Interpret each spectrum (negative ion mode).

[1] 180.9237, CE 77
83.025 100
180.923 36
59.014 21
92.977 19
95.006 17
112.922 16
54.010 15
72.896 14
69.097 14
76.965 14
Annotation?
No confident formula. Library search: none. Retention 2.3 min.

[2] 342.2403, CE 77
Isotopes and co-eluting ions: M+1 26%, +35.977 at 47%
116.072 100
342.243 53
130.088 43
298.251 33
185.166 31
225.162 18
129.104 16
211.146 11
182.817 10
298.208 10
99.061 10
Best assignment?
Neutral losses: CO2 to 298.251. Formula candidates: C17H32N3O4- 0.49. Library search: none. Retention 1.1 min.

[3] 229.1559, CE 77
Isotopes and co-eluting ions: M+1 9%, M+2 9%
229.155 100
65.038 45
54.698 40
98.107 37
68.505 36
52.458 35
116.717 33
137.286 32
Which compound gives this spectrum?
The ion is C11H21N2O3-. A better scan would help confirm this. Some main peaks are unassigned, so the spectrum may be mixed. Retention 1.1 min.

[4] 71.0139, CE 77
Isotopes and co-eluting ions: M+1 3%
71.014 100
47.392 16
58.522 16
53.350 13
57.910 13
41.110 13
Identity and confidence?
The ion is C3H3O2-. May be an in-source fragment. Retention 2.8 min.

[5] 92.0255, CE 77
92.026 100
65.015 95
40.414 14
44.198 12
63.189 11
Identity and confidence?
Likely formula C4H3N3 ([M-H]-, ion C4H2N3-). A better scan would help confirm this. Estimated probability 0.93. Retention 1.3 min.
Fragment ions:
  65.015 = C3HN2- (loss of HCN)
  92.026 = C4H2N3- precursor

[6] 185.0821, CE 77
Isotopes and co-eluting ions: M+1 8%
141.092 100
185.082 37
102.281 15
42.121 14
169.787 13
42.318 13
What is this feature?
Likely formula C9H14O4 ([M-H]-, ion C9H13O4-). A better scan would help confirm this. Estimated probability 0.84. Retention 2.6 min.
Fragment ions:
  141.092 = C8H13O2- (loss of CO2)
  185.082 = C9H13O4- precursor

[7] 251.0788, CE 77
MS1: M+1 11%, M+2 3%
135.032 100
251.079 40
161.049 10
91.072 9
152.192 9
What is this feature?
Tentatively Deoxyinosine, O=c1[nH]cnc2c1ncn2C1CC(O)C(CO)O1 or a related isomer (C10H12N4O4, [M-H]-). Estimated probability 0.62. Retention 3.0 min.
Ranked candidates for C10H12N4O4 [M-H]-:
  Deoxyinosine, O=c1[nH]cnc2c1ncn2C1CC(O)C(CO)O1: 0.41
  O=c1[nH]cnc2c1ncn2C1OC(CO)CC1O: 0.07
  O=c1[nH]cnc2c1ncn2C1COC(CO)C1O: 0.06
  O=c1[nH]cnc2c1cnn2C1CC(O)C(CO)O1: 0.05
  O=c1[nH]cnc2ncn(C3CC(O)C(CO)O3)c12: 0.04
  not listed: 0.37
Fragment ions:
  135.032 = C5H3N4O-
  161.049 = C9H7NO2-•
  251.079 = C10H11N4O4- precursor

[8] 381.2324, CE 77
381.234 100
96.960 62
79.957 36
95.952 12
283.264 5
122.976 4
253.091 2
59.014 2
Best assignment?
Tentatively 2-(2-tetradecoxyethoxy)ethyl hydrogen sulfate, CCCCCCCCCCCCCCOCCOCCOS(=O)(=O)O or a related isomer (C18H38O6S, [M-H]-). Likely class: Organic sulfuric acids and derivatives. Estimated probability 0.57. The spectrum may be mixed. Retention 0.7 min.
Ranked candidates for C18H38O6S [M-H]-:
  2-(2-tetradecoxyethoxy)ethyl hydrogen sulfate, CCCCCCCCCCCCCCOCCOCCOS(=O)(=O)O: 0.57
  not listed: 0.43
Fragment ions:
  96.960 = HO4S-
  122.976 = C2H3O4S-
  283.264 = C18H35O2- (loss of H2O4S)
  381.234 = C18H37O6S- precursor

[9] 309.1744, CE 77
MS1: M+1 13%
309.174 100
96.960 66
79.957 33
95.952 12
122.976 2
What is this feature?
[M-H]- of C14H30O5S; probably C12-ae1s (tentative), CCCCCCCCCCCCOCCOS(=O)(=O)O or a near isomer. Likely class: Organic sulfuric acids and derivatives. Estimated probability 0.80. Retention 0.7 min.
Ranked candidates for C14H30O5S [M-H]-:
  C12-ae1s (tentative), CCCCCCCCCCCCOCCOS(=O)(=O)O: 0.80
  not listed: 0.20
Fragment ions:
  96.960 = HO4S-
  309.174 = C14H29O5S- precursor

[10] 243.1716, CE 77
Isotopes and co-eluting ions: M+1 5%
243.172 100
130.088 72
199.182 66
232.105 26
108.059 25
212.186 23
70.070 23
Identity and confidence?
Best ion formula, uncertain: C12H23N2O3-. Likely class: Carboxylic acids and derivatives. Estimated probability 0.51. Retention 1.1 min.
Ranked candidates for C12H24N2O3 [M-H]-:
  H-Leu-Ile-OH, CCC(C)C(NC(=O)C(N)CC(C)C)C(=O)O: 0.20
  not listed: 0.80
Fragment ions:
  108.059 = C7H8O-•
  130.088 = C6H12NO2-
  199.182 = C11H23N2O- (loss of CO2)
  243.172 = C12H23N2O3- precursor

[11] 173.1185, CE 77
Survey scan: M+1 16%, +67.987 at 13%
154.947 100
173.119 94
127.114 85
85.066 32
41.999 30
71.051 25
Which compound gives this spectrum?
The ion is C9H17O3-. Estimated probability 1.00. Retention 1.8 min.
Fragment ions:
  71.051 = C4H7O-
  85.066 = C5H9O- (loss of C4H8O2)
  127.114 = C8H15O- (loss of CH2O2)
  173.119 = C9H17O3- precursor

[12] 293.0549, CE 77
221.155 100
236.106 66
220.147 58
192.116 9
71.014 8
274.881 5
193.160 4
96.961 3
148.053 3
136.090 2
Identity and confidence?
Best ion formula, uncertain: C10H14ClN2O6-. This spectrum alone may not be enough to confirm it. Some main peaks are unassigned, so the spectrum may be mixed. The spectrum may be mixed. Retention 2.1 min.

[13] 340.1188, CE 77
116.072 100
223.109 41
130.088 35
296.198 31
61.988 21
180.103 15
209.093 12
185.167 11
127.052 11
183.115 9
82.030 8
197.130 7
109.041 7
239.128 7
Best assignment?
Formula candidates: C11H22N3O7S- 0.32. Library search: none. The spectrum may be mixed. Retention 1.1 min.

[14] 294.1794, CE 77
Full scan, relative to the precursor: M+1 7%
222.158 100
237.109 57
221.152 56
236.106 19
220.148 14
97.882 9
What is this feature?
The ion is C17H25O4-. What was isolated is the M+1 isotope of that ion. Retention 2.1 min.

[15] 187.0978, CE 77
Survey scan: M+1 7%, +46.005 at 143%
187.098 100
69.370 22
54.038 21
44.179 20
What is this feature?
The ion is C9H15O4-. A better scan would help confirm this. Retention 1.8 min.

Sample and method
Sample origin: Escherichia coli
Instrument: Thermo Orbitrap Exploris 240
Preparation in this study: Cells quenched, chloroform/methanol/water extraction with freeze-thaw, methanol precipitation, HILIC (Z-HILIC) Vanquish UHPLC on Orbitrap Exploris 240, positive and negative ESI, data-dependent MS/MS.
Strain: clinical isolate
Dose: 4x MIC
Time: 4 h
Material: bacterial cell pellet
Project: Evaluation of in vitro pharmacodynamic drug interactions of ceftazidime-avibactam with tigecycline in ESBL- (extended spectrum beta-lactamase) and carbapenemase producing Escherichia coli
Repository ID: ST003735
